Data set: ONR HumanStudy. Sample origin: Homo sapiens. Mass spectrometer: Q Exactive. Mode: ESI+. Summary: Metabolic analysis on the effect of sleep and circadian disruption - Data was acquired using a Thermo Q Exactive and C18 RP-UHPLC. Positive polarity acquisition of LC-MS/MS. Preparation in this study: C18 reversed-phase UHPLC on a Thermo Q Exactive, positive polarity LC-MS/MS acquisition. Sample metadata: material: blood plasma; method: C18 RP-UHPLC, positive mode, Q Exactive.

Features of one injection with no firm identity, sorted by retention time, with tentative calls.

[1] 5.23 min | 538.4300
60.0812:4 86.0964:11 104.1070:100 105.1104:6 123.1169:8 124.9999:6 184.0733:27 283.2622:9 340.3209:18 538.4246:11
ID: Ion formula probably C28H60NO8+. Another ion of the same compound would help confirm this. (p = 0.57)

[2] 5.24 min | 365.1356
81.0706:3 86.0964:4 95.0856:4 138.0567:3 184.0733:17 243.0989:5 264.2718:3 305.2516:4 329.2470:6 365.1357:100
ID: Fragments with one fitting formula: 95.0856 C7H11+, 86.0964 C5H12N+, 81.0706 C6H9+. No formula scored well. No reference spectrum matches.

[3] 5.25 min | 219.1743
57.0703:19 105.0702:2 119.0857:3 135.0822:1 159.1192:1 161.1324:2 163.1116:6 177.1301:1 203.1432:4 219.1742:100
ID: Mass differences fit C4H8 to 163.1116. [M+H-H2O]+ of C15H24O2; best candidate, uncertain: 3,5-Di-tert-butyl-4-hydroxybenzyl alcohol, CC(C)(C)c1cc(CO)cc(C(C)(C)C)c1O. (p = 0.51).
Structure candidates, most likely first: 3,5-Di-tert-butyl-4-hydroxybenzyl alcohol, CC(C)(C)c1cc(CO)cc(C(C)(C)C)c1O as [M+H-H2O]+, p=0.51 | C=C1C=C(C(C)(C)C)C(=O)C(C(C)(C)C)=C1 as [M+H]+, p=0.05 | none of these, p=0.44

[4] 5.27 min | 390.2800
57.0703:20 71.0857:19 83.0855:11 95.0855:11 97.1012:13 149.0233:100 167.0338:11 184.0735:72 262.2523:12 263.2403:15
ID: Fragments with one fitting formula: 97.1012 C7H13+, 95.0855 C7H11+, 83.0855 C6H11+, 71.0857 C5H11+, 57.0703 C4H9+. No formula scored well. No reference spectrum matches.

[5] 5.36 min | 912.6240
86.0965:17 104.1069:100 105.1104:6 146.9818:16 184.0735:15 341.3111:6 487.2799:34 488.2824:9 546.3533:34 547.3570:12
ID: Fragments with one fitting formula: 104.1069 C5H14NO+, 86.0965 C5H12N+. Possible markers: 104.1069 (choline). No formula scored well. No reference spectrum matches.

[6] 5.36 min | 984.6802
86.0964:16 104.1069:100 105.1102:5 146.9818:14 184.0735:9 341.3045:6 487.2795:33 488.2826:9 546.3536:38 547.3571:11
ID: Fragments with one fitting formula: 104.1069 C5H14NO+, 86.0964 C5H12N+. Possible markers: 104.1069 (choline). No formula scored well. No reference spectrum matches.

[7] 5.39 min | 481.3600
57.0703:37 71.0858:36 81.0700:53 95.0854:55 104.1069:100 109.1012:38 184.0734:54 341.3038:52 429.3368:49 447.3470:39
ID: Fragments with one fitting formula: 109.1012 C8H13+, 104.1069 C5H14NO+, 95.0854 C7H11+, 81.0700 C6H9+, 71.0858 C5H11+, 57.0703 C4H9+. Possible markers: 104.1069 (choline). No formula scored well. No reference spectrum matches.

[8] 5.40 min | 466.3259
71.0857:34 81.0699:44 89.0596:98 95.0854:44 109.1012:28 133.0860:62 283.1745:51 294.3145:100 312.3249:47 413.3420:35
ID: Probably LPE O-18:1, C23H48NO6P, as [M+H]+. (p = 0.79)

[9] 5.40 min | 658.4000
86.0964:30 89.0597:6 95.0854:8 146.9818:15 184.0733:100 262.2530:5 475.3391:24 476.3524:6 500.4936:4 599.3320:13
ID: Fragments with one fitting formula: 95.0854 C7H11+, 89.0597 C4H9O2+, 86.0964 C5H12N+. No formula scored well. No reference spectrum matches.

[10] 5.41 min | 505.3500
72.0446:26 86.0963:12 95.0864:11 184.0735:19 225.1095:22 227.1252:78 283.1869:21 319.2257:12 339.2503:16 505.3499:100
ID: Fragments with one fitting formula: 95.0864 C7H11+, 86.0963 C5H12N+, 72.0446 C3H6NO+. No formula scored well. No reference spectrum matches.

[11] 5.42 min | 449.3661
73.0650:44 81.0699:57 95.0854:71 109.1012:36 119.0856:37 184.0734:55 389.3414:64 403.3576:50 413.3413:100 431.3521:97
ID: Fragments with one fitting formula: 119.0856 C9H11+, 109.1012 C8H13+, 95.0854 C7H11+, 81.0699 C6H9+. No formula scored well. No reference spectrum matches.

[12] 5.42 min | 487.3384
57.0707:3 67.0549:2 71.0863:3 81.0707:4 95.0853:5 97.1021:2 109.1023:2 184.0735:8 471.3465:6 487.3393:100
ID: Fragments with one fitting formula: 109.1023 C8H13+, 97.1021 C7H13+, 95.0853 C7H11+, 81.0707 C6H9+, 71.0863 C5H11+, 67.0549 C5H7+, 57.0707 C4H9+. No formula scored well. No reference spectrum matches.

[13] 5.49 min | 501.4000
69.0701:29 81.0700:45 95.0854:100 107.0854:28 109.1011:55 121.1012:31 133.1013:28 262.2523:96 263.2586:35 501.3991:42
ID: Fragments with one fitting formula: 133.1013 C10H13+, 121.1012 C9H13+, 109.1011 C8H13+, 107.0854 C8H11+, 95.0854 C7H11+, 81.0700 C6H9+, 69.0701 C5H9+. Candidate ion formulas, none certain: C26H53N4O5+ (score 0.18, explains 91%). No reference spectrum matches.

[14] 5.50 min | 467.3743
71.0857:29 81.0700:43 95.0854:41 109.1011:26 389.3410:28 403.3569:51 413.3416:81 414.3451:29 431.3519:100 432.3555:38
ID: Mass differences fit 2 H2O to 431.3519, 3 H2O to 413.3416, CH2O2 + H2O to 403.3569. The ion is C28H51O5+. A better scan would help confirm this. (p = 0.97)

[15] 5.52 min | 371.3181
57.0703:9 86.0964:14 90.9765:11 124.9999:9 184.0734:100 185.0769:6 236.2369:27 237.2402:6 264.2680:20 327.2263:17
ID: Fragments with one fitting formula: 86.0964 C5H12N+, 57.0703 C4H9+. No formula scored well. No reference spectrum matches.
